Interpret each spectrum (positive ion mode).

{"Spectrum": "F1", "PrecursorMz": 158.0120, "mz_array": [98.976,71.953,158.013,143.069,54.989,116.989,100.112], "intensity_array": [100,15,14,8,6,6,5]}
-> Reads as inorganic or metal-containing ion. Estimated probability 0.80. RT = 1.1 min

{"Spectrum": "F2", "PrecursorMz": 343.1539, "mz_array": [163.076,105.035], "intensity_array": [100,28], "assignment": ["C10H11O2+","C7H5O+"]}
-> [M+H]+ of C20H22O5; best candidate, uncertain: Di(propylene glycol) dibenzoate, CC(COCC(C)OC(=O)c1ccccc1)OC(=O)c1ccccc1. Likely class: Benzene and substituted derivatives. This scan alone may not settle the call. Estimated probability 0.57. RT = 1.0 min.
Ranked candidates for C20H22O5 [M+H]+: Di(propylene glycol) dibenzoate, CC(COCC(C)OC(=O)c1ccccc1)OC(=O)c1ccccc1 57%; 2-(2-benzoyloxypropoxy)propyl benzoate, CC(COC(=O)c1ccccc1)OCC(C)OC(=O)c1ccccc1 10%; 3-(3-benzoyloxypropoxy)propyl benzoate, O=C(OCCCOCCCOC(=O)c1ccccc1)c1ccccc1 9%; 2-(1-benzoyloxypropan-2-yloxy)propyl benzoate, CC(COC(=O)c1ccccc1)OC(C)COC(=O)c1ccccc1 8%; something else 16%

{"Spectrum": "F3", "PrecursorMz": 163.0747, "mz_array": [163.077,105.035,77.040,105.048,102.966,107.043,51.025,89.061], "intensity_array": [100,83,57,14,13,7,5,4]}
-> Tentative composition C10H11O2+. May be an in-source fragment. RT = 1.0 min

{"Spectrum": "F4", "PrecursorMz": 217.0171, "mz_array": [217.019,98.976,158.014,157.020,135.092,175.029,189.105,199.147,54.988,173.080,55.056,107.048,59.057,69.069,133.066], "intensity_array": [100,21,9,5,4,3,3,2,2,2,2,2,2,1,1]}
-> Likely iron adduct ion: FeC10H11NO+. Estimated probability 0.55. RT = 0.9 min

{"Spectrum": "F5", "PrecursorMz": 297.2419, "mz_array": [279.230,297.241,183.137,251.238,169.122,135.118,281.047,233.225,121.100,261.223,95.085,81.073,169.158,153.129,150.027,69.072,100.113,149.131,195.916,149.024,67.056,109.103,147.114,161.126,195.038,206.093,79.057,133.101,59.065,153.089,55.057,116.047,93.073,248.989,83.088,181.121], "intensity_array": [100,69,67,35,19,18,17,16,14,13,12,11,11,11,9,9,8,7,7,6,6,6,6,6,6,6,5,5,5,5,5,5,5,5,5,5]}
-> Composition C18H33O3+; not identified further. This scan alone may not settle the call. RT = 0.9 min

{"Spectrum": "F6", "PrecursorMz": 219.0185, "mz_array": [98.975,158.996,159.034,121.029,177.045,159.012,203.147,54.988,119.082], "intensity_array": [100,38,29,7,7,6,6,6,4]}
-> Reads as metal adduct ion. Estimated probability 0.66. RT = 0.9 min

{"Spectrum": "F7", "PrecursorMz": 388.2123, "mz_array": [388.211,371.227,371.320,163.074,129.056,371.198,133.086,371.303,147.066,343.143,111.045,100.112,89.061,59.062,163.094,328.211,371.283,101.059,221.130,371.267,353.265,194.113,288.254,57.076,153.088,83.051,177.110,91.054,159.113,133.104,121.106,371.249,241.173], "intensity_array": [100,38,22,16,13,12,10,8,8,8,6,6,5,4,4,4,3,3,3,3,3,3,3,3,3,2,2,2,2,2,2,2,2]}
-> By mass alone: 129.056 C6H9O3+, 111.045 C6H7O2+, 100.112 C6H14N+, 91.054 C7H7+, 89.061 C4H9O2+. No formula scored well. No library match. RT = 1.0 min

{"Spectrum": "F8", "PrecursorMz": 492.3066, "mz_array": [492.308,184.073,475.296,363.172,419.229,474.294,125.001,251.045], "intensity_array": [100,87,13,11,7,7,4,4], "assignment": ["C24H47NO7P+ precursor","C5H15NO4P+","","","","","","C12H12O4P+"]}
-> Tentatively the lipid LPC 16:2 (C24H46NO7P, [M+H]+). Estimated probability 0.54. RT = 0.9 min

{"Spectrum": "F9", "PrecursorMz": 532.3835, "mz_array": [532.383,515.356,403.233,277.216,233.190,133.085,473.207,321.243,89.061,165.091,177.112,121.065,209.117], "intensity_array": [100,46,14,9,6,5,4,4,3,3,3,2,2], "assignment": ["C28H54NO8+ precursor","C28H51O8+ (NH3 lost)","C20H35O8+ (piece *c1ccc(OCCOCCOCCOCCOCCOCCOCCO)cc1)","C18H29O2+ (piece *CCOCCOc1ccc(C(C)(C)CC(C)(C)C)cc1)","C16H25O+ (piece *CCOc1ccc(C(C)(C)CC(C)(C)C)cc1)","","","","","C10H13O2+","","C8H9O+","C12H17O3+"]}
-> [M+NH4]+ of C28H50O8, probably CC(C)(C)CC(C)(C)c1ccc(OCCOCCOCCOCCOCCOCCOCCO)cc1. Likely class: Benzene and substituted derivatives. Estimated probability 0.73. RT = 1.1 min.
Ranked candidates for C28H50O8 [M+NH4]+: CC(C)(C)CC(C)(C)c1ccc(OCCOCCOCCOCCOCCOCCOCCO)cc1 73%; CCCCCC(C)(C)c1ccc(OCCOCCOCCOCCOCCOCCOCCO)cc1 3%; something else 24%

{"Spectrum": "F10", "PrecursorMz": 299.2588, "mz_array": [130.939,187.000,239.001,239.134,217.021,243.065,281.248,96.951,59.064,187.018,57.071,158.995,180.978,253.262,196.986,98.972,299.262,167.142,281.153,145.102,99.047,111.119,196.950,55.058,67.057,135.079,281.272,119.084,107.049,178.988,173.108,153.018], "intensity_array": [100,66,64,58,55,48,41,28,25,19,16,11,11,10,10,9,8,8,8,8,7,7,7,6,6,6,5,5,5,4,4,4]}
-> Tentative composition C18H35O3+. Some main peaks are unassigned, so the spectrum may be mixed. RT = 1.0 min

{"Spectrum": "F11", "PrecursorMz": 360.1810, "mz_array": [163.075,105.034,343.153], "intensity_array": [100,21,16], "assignment": ["C10H11O2+","C7H5O+","C20H23O5+ (NH3 lost)"]}
-> [M+NH4]+ of C20H22O5; a weak lead is Di(propylene glycol) dibenzoate, CC(COCC(C)OC(=O)c1ccccc1)OC(=O)c1ccccc1 or something close to it. Estimated probability 0.58. RT = 1.0 min.
Ranked candidates for C20H22O5 [M+NH4]+: Di(propylene glycol) dibenzoate, CC(COCC(C)OC(=O)c1ccccc1)OC(=O)c1ccccc1 40%; 3-(3-benzoyloxypropoxy)propyl benzoate, O=C(OCCCOCCCOC(=O)c1ccccc1)c1ccccc1 8%; 2-(2-benzoyloxypropoxy)propyl benzoate, CC(COC(=O)c1ccccc1)OCC(C)OC(=O)c1ccccc1 4%; 2-(1-benzoyloxypropan-2-yloxy)propyl benzoate, CC(COC(=O)c1ccccc1)OC(C)COC(=O)c1ccccc1 3%; something else 45%

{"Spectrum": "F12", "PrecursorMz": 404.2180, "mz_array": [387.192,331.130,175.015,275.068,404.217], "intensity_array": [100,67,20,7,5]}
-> Reads as metal adduct ion. Estimated probability 0.57. RT = 0.8 min

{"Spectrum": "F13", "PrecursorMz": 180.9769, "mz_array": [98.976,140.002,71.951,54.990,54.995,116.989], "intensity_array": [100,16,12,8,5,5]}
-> Reads as inorganic or metal-containing ion. Estimated probability 0.80. RT = 1.1 min

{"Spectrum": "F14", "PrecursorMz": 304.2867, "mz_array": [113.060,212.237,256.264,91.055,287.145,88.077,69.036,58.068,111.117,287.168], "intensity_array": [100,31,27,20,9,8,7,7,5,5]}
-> By mass alone: 91.055 C7H7+, 88.077 C4H10NO+. Often a marker: 91.055 (benzyl or tropylium); isomers are possible. No formula scored well. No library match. RT = 1.0 min

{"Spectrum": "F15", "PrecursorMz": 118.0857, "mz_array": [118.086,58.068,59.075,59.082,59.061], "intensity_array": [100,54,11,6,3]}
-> Composition C5H12NO2+; not identified further. RT = 1.1 min

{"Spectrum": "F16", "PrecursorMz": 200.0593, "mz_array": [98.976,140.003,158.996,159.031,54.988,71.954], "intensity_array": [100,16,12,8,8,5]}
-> Likely calcium adduct ion: CaC7H14NO3+. Estimated probability 0.58. RT = 1.0 min

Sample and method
Species: Homo sapiens
Material: cultured liver cells
Strain: Huh-7
Method: positive mode QTOF
Data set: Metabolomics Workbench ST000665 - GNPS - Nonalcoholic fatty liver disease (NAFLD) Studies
